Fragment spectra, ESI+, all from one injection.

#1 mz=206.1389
mz:58.0657 int:245 "C3H8N+"; mz:74.0243 int:83 "C2H4NO2+"; mz:76.0760 int:1000 "C3H10NO+"; mz:77.9312 int:96; mz:77.9350 int:58; mz:102.0552 int:254 "C4H8NO2+ (*C(=O)NCCCO)"; mz:103.0757 int:80 "C5H11O2+ (*C(O)C(C)(C)CO)"; mz:146.0596 int:71; mz:147.0633 int:127; mz:170.1170 int:110 "C9H16NO2+"; mz:188.1283 int:323 "C9H18NO3+"; mz:189.0733 int:159; mz:206.1386 int:652 "precursor"
-> [M+H]+ of C9H19NO4, probably Dexpanthenol, CC(C)(CO)C(O)C(=O)NCCCO. Class: Fatty Acyls. Retention time: 1.1 min.
Candidates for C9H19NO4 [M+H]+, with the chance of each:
- Dexpanthenol, CC(C)(CO)C(O)C(=O)NCCCO (0.74)
- something else (0.26)

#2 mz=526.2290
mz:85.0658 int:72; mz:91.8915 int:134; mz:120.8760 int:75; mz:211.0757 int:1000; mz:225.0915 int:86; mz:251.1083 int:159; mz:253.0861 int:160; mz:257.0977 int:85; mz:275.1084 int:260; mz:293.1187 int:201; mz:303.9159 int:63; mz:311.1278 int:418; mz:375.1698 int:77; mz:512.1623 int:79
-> C25H36NO11+; most likely C25H32O11 as [M+NH4]+. No structure assigned. Retention time: 2.2 min.

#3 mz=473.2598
mz:69.0338 int:81 "C4H5O+"; mz:73.0288 int:198 "C3H5O2+"; mz:83.0495 int:73 "C5H7O+"; mz:87.0443 int:281 "C4H7O2+"; mz:89.0599 int:1000 "C4H9O2+"; mz:95.0495 int:89 "C6H7O+"; mz:99.0442 int:123 "C5H7O2+"; mz:111.0442 int:366 "C6H7O2+"; mz:133.0861 int:846 "C6H13O3+"; mz:134.1174 int:65; mz:137.0600 int:96 "C8H9O2+"; mz:151.0968 int:108 "C6H15O4+"; mz:155.0706 int:167 "C8H11O3+"; mz:159.1808 int:63; mz:199.0974 int:152 "C10H15O4+"; mz:201.0553 int:73 "C12H9O3+"; mz:243.1237 int:130 "C12H19O5+"; mz:278.6898 int:78; mz:296.2061 int:61; mz:306.7234 int:67
-> C20H41O12+; most likely C20H40O12 as [M+H]+. No structure assigned. Class: Organooxygen compounds. Retention time: 2.3 min.

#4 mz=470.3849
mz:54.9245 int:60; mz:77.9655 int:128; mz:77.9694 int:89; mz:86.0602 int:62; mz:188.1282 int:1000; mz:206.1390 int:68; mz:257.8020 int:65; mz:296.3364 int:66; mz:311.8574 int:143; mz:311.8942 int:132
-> Low-mass fragments fit 86.0602 C4H8NO+. Formula candidates: C27H52NO5+ (41% of fragment height). Retention time: 6.9 min.

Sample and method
Sample origin: Homo sapiens
Acquired on: Q Exactive
Sample: material: skin swab
Title: Pharm vs Control Skin study
Repository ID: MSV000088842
